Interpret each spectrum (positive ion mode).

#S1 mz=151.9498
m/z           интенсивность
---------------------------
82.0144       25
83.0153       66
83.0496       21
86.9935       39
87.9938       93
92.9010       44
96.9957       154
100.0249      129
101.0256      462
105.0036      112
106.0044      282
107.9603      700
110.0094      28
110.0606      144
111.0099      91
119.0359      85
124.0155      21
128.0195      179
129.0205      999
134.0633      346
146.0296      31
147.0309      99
Precursor loses CO2 to 107.9603. No formula scored well. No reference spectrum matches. Retention 0.6 min.

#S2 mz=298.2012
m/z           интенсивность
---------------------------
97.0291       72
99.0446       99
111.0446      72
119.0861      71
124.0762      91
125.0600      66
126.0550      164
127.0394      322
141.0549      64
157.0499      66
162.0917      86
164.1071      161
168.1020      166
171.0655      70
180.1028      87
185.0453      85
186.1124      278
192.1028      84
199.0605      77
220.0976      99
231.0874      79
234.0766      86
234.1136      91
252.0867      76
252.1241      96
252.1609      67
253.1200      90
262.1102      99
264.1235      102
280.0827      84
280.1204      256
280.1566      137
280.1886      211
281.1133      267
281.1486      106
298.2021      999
Ion formula C16H28NO4+; adduct and structure open. Retention 2.2 min.

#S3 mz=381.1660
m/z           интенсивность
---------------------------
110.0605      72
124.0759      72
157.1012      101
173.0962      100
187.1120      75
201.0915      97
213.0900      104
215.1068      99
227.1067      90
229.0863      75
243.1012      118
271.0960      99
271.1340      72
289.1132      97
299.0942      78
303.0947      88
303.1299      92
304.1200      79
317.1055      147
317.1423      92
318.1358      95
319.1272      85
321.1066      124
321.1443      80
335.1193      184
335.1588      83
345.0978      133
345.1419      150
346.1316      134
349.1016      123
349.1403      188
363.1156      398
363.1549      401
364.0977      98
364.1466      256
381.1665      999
Precursor loses CH4O to 349.1403. Small ions: 157.1012 C12H13+, 124.0759 C7H10NO+, 110.0605 C6H8NO+. No formula scored well. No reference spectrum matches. Retention 2.9 min.

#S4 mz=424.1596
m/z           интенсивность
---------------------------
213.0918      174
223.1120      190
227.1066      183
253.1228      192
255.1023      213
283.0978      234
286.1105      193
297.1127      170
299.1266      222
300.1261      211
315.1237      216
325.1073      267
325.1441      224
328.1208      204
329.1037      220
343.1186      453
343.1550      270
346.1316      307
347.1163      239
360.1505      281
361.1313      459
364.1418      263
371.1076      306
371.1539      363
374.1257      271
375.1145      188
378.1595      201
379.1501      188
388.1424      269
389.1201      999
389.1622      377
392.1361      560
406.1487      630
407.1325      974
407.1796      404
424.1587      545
Tentative composition C20H26NO9+. This scan alone may not settle the call. Retention 3.9 min.

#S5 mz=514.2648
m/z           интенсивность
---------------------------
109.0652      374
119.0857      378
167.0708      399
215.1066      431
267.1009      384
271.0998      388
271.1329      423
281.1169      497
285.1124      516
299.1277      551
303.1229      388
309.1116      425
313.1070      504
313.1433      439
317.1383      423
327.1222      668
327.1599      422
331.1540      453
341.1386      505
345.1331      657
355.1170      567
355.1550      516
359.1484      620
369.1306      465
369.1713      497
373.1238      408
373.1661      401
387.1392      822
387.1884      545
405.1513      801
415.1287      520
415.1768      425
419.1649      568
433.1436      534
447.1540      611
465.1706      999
Tentative composition C25H40NO10+. This ion alone may not settle the call. Much of the strong signal is not assigned to this ion. Retention 8.4 min.

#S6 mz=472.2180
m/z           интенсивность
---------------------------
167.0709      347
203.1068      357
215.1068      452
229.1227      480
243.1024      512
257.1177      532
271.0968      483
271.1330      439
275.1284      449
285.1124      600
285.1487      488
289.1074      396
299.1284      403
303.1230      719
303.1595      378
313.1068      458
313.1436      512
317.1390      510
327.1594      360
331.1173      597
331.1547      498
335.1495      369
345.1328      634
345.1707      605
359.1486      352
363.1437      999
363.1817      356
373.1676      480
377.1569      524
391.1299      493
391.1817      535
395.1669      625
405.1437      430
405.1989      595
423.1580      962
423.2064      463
Likely formula C22H30O10 ([M+NH4]+, ion C22H34NO10+). Retention 9.2 min.

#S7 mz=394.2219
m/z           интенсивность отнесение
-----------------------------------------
119.0860      163           C9H11+
133.1014      160           C10H13+
157.1012      144           C12H13+
159.1160      136
171.1168      154           C13H15+
173.0969      132           C12H13O+
173.1324      148           C13H17+
183.1165      256
185.1328      195           C14H17+
197.1326      285           C15H17+
211.1121      255           C15H15O+
211.1481      220           C16H19+
225.1275      346
229.1228      285           C15H17O2+
239.1434      244
243.1382      502           C16H19O2+
253.1223      264
257.1161      168
257.1538      702           C17H21O2+
267.1375      293
271.1335      282
271.1687      267
285.1129      187
285.1490      823           C18H21O3+
299.1646      479           C19H23O3+ loss of C2H9NO3
303.1595      372           C18H23O4+ loss of C3H9NO2
313.1425      442
317.1382      179
317.1742      999
327.1595      274           C20H23O4+ loss of CH9NO2
331.1913      188           C20H27O4+ loss of CH5NO2
345.1317      147
345.1683      914
359.1856      202           C21H27O5+ loss of H2O + NH3
363.1823      140           C20H27O6+ loss of CH5N
377.1961      340           C21H29O6+ loss of NH3
Likely formula C21H28O6 ([M+NH4]+, ion C21H32NO6+). Retention 10.0 min.

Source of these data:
Source given for the study: environmental samples
Mass spectrometer: Q Exactive
Preparation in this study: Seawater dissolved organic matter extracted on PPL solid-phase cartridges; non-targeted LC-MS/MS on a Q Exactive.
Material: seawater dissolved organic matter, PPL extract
Extract: PPL solid-phase extraction
Setting: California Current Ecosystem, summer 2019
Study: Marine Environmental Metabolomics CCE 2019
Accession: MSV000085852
